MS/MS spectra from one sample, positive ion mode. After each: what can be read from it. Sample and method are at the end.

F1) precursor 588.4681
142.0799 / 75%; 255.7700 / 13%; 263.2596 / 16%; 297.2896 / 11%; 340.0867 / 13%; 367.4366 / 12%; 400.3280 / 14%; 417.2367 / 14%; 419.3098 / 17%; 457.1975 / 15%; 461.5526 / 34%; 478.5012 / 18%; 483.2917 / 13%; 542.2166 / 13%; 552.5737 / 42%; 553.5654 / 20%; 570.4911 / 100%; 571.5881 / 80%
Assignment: Not annotated. Retention 4567 s.

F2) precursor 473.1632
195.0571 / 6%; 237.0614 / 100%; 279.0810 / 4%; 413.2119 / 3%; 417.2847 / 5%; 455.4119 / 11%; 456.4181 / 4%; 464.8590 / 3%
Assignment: No confident match or formula. Retention 4626 s.

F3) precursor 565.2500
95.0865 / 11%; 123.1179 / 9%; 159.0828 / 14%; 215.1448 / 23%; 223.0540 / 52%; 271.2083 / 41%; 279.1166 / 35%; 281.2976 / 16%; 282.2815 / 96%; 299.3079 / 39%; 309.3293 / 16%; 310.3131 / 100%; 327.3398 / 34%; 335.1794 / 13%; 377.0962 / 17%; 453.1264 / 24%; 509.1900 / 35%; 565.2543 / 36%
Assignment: Low-mass fragments fit 123.1179 C9H15+, 95.0865 C7H11+. Retention 4732 s.

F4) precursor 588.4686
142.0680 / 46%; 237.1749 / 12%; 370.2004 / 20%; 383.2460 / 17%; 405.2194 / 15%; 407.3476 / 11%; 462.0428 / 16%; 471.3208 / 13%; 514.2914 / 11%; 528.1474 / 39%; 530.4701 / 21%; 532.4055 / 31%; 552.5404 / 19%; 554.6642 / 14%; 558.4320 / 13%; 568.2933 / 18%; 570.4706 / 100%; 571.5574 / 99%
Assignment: Neutral losses: C4H8 to 532.4055. Retention 4830 s.

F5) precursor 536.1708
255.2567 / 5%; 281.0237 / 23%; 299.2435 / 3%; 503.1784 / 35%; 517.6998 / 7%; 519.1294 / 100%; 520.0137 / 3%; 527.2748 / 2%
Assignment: Reads as siloxane background ion. This scan alone may not settle the call. Retention 4860 s.

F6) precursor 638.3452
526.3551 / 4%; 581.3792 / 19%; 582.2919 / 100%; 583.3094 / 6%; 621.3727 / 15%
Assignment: Ranked ion formulas (unconfirmed): C29H52NO14+, score 0.12. Retention 4942 s.

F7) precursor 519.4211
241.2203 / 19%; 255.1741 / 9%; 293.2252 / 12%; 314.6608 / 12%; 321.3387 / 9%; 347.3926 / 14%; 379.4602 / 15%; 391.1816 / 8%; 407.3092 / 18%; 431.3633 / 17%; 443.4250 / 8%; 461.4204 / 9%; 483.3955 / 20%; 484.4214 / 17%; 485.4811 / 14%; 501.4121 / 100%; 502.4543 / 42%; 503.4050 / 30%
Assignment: Ion formula probably C31H55N2O4+. Retention 5152 s.

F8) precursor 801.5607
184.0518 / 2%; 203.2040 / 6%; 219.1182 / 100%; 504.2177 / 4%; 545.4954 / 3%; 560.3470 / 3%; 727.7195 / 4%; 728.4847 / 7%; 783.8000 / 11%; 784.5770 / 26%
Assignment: Ion formula probably C48H73N4O6+. This ion alone may not settle the call. Retention 5308 s.
Assigned peaks: 219.1182 C17H15+

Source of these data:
Sample origin: Mus musculus
Mass spectrometer: LTQ Orbitrap Velos
Preparation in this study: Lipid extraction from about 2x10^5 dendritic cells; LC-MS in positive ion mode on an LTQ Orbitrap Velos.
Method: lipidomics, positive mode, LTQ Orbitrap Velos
Material: dendritic cells
Time: 12 h
Treatment: mock inoculum
Study: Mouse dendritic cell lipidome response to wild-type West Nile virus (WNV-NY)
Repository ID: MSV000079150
